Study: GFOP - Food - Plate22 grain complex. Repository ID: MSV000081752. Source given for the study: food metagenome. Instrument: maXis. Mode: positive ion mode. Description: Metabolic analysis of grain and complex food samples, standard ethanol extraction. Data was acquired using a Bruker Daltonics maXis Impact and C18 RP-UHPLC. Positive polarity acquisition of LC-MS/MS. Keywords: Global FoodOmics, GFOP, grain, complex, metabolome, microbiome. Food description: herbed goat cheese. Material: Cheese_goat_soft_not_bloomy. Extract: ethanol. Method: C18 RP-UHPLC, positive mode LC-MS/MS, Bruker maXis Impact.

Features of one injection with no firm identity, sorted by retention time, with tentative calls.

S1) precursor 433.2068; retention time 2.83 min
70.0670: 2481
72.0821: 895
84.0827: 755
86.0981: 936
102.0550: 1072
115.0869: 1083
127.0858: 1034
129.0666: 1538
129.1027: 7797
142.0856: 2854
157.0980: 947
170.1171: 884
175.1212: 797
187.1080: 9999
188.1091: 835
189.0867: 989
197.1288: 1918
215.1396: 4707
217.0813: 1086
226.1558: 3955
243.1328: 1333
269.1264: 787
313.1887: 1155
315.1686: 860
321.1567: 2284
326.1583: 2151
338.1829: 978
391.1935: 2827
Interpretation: By mass alone: 115.0869 C5H11N2O+, 102.0550 C4H8NO2+, 86.0981 C5H12N+, 72.0821 C4H10N+.

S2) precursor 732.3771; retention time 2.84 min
171.1495: 6957 (C9H19N2O+)
173.1288: 3044 (C8H17N2O2+)
187.0721: 2944
199.1441: 6943 (C10H19N2O2+)
201.1239: 4394 (C9H17N2O3+)
247.1291: 3025
256.1656: 4196 (C12H22N3O3+)
270.1090: 5317
286.1404: 2676
288.1189: 7582
341.1823: 1922
348.1776: 2600
357.2136: 2447
359.1937: 1297
369.1768: 7631
370.1806: 1324
385.2083: 4448
387.1875: 5571
458.2602: 2038
468.2451: 5307
469.2476: 1399
486.2559: 6791
487.2591: 1855
516.2293: 1479
534.2405: 1376
567.3143: 2741
585.3228: 3613
732.3763: 9999 (C31H54N7O13+ precursor)
Interpretation: Likely formula C31H53N7O13 ([M+H]+, ion C31H54N7O13+).
Candidates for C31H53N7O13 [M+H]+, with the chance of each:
  CC(C)C(N)C(=O)NC(C(=O)NCC(=O)NC(CCC(=O)O)C(=O)NC(C(=O)NC(C(=O)NC(CCC(=O)O)C(=O)O)C(C)C)C(C)O)C(C)C (in silico) 0.17
  something else 0.83

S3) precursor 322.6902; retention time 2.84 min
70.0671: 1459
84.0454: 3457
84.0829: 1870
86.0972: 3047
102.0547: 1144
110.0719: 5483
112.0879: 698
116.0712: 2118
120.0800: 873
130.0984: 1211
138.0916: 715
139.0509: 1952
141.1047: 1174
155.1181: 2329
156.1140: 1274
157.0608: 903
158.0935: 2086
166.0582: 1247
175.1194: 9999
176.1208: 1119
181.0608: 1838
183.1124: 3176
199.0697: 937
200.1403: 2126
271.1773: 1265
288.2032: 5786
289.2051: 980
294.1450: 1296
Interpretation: By mass alone: 116.0712 C5H10NO2+, 102.0547 C4H8NO2+, 86.0972 C5H12N+, 84.0454 C4H6NO+. Possible markers: 86.0972 (leucine or isoleucine immonium), 84.0454 (glutamate or glutamine fragment).

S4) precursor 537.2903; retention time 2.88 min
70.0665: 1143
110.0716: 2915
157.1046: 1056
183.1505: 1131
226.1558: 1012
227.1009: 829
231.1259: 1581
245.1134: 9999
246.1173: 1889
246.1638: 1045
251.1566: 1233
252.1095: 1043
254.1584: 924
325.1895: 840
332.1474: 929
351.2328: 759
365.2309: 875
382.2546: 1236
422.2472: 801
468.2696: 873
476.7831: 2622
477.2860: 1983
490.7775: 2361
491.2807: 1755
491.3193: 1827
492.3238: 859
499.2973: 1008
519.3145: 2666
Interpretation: By mass alone: 70.0665 C4H8N+.

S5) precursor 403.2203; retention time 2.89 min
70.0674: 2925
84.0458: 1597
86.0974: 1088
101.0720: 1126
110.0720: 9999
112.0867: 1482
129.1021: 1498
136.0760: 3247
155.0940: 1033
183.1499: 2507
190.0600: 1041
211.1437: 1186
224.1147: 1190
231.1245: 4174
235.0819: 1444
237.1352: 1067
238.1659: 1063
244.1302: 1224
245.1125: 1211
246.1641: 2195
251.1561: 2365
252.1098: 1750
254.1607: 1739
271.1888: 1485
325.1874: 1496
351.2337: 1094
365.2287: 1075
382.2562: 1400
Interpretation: By mass alone: 101.0720 C4H9N2O+, 86.0974 C5H12N+, 84.0458 C4H6NO+. Possible markers: 84.0458 (glutamate or glutamine fragment). Formula candidates: C22H31N2O5+, score 0.09.

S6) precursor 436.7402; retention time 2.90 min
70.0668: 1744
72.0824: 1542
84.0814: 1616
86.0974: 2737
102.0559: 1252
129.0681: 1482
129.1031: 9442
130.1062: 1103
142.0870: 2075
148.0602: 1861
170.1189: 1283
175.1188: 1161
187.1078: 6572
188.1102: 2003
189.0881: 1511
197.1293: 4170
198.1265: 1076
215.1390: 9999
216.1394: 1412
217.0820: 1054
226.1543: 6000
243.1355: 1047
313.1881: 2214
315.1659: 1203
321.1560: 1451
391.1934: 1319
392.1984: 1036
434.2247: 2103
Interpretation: By mass alone: 102.0559 C4H8NO2+, 86.0974 C5H12N+, 84.0814 C5H10N+, 72.0824 C4H10N+, 70.0668 C4H8N+. Possible markers: 86.0974 (leucine or isoleucine immonium), 84.0814 (lysine or pipecolate immonium), 70.0668 (proline immonium).

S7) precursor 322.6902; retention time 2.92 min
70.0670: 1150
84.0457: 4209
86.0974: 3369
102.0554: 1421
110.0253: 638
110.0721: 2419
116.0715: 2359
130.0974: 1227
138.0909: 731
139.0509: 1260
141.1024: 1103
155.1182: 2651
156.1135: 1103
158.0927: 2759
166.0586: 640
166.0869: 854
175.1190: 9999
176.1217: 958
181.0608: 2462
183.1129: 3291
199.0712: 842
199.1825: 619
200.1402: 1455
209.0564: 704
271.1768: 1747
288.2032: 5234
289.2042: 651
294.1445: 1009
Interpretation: By mass alone: 116.0715 C5H10NO2+, 102.0554 C4H8NO2+, 86.0974 C5H12N+, 84.0457 C4H6NO+. Possible markers: 86.0974 (leucine or isoleucine immonium), 84.0457 (glutamate or glutamine fragment).

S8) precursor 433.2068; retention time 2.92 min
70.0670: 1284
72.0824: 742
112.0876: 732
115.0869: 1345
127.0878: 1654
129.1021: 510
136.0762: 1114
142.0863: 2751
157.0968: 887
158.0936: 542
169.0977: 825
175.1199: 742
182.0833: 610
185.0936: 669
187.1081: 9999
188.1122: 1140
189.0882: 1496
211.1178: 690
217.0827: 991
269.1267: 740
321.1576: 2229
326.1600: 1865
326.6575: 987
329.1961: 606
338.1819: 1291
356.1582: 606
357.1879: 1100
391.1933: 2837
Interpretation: By mass alone: 115.0869 C5H11N2O+, 72.0824 C4H10N+.

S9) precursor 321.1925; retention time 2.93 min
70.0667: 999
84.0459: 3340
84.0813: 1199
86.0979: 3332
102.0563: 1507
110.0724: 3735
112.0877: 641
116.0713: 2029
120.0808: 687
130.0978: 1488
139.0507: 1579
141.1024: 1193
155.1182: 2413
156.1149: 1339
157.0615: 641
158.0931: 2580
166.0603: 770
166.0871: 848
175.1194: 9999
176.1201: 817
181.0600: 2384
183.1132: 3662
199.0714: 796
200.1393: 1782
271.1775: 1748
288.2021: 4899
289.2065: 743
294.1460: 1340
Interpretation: By mass alone: 116.0713 C5H10NO2+, 102.0563 C4H8NO2+, 86.0979 C5H12N+, 84.0813 C5H10N+, 84.0459 C4H6NO+, 70.0667 C4H8N+. Possible markers: 86.0979 (leucine or isoleucine immonium), 84.0459 (glutamate or glutamine fragment).

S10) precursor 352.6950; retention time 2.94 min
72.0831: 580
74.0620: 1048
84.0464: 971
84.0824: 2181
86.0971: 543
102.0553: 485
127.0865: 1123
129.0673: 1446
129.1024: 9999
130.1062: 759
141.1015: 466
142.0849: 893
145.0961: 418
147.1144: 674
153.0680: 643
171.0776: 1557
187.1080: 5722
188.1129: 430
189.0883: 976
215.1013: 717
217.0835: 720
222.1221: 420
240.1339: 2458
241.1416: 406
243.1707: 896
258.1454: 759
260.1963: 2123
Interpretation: By mass alone: 86.0971 C5H12N+, 84.0824 C5H10N+. Possible markers: 84.0824 (lysine or pipecolate immonium).

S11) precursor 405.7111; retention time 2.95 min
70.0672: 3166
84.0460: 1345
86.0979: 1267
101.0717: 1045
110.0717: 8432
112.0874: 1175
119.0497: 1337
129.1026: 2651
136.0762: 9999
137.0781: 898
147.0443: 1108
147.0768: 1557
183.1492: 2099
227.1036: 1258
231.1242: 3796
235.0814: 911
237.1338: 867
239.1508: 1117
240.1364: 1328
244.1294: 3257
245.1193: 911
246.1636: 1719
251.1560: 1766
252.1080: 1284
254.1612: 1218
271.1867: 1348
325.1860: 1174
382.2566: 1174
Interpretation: By mass alone: 101.0717 C4H9N2O+, 86.0979 C5H12N+, 84.0460 C4H6NO+.

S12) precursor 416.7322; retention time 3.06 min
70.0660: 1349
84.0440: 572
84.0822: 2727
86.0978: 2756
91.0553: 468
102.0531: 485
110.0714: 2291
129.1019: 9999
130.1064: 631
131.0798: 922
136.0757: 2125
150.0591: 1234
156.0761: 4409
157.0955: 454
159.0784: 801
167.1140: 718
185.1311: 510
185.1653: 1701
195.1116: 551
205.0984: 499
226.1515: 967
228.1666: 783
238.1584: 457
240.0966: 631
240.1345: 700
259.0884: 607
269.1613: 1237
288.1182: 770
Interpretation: By mass alone: 131.0798 C5H11N2O2+, 86.0978 C5H12N+, 84.0822 C5H10N+, 70.0660 C4H8N+. Possible markers: 86.0978 (leucine or isoleucine immonium), 84.0822 (lysine or pipecolate immonium).

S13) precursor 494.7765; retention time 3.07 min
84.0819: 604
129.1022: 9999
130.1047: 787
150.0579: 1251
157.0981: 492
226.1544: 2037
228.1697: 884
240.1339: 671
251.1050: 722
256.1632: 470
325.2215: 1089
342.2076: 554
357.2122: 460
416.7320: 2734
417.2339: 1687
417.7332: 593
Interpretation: Neutral losses: C6H6 to 416.7320. By mass alone: 84.0819 C5H10N+.

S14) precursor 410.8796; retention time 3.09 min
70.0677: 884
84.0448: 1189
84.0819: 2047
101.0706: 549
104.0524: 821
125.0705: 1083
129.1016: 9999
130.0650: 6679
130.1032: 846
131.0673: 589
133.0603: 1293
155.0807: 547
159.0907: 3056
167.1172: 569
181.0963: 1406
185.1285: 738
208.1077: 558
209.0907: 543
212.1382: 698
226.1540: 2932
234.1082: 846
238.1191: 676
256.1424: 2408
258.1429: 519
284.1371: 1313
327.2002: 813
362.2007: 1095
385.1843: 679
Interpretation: By mass alone: 101.0706 C4H9N2O+, 84.0819 C5H10N+, 84.0448 C4H6NO+. Possible markers: 84.0819 (lysine or pipecolate immonium).

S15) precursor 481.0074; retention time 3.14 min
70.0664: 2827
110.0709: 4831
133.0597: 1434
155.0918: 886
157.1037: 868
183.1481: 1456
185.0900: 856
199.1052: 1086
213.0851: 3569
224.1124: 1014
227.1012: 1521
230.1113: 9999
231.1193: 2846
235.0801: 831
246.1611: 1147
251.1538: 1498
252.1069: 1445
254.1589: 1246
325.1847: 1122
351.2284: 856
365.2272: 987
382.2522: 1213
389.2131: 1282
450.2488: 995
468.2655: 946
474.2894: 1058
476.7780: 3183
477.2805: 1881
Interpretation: By mass alone: 70.0664 C4H8N+. Possible markers: 70.0664 (proline immonium).

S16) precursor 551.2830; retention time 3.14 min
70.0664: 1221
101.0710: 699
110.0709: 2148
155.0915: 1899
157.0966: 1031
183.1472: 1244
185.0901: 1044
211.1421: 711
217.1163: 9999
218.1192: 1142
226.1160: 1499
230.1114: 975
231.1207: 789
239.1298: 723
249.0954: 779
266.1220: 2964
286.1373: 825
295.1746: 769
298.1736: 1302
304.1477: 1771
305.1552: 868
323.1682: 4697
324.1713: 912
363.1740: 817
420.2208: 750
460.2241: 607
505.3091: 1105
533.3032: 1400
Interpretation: By mass alone: 101.0710 C4H9N2O+, 70.0664 C4H8N+. Formula candidates: C33H40N2NaO4+, score 0.36.

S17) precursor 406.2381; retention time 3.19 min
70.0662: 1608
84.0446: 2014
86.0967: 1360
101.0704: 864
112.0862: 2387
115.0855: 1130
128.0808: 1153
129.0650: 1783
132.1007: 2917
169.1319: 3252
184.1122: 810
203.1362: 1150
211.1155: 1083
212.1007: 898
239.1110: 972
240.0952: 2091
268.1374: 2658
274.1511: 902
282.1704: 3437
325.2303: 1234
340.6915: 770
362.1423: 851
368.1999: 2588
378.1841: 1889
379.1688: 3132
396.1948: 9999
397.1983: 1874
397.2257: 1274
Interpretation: By mass alone: 115.0855 C5H11N2O+, 101.0704 C4H9N2O+, 86.0967 C5H12N+, 70.0662 C4H8N+. Possible markers: 70.0662 (proline immonium).

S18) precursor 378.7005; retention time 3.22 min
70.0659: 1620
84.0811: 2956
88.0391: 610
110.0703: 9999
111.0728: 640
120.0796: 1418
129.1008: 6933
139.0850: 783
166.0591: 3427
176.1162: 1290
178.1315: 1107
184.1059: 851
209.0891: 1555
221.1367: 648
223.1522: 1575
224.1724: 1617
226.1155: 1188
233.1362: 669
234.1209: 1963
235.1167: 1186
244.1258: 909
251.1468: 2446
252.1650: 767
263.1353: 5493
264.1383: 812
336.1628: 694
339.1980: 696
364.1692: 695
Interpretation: By mass alone: 88.0391 C3H6NO2+, 84.0811 C5H10N+, 70.0659 C4H8N+. Possible markers: 84.0811 (lysine or pipecolate immonium), 70.0659 (proline immonium).

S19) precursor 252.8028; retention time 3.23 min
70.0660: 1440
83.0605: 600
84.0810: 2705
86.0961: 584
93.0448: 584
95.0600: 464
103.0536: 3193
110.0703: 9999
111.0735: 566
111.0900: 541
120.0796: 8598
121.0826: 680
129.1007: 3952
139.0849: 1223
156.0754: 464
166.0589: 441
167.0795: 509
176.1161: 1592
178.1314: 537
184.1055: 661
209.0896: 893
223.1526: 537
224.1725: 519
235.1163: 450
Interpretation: Not annotated.
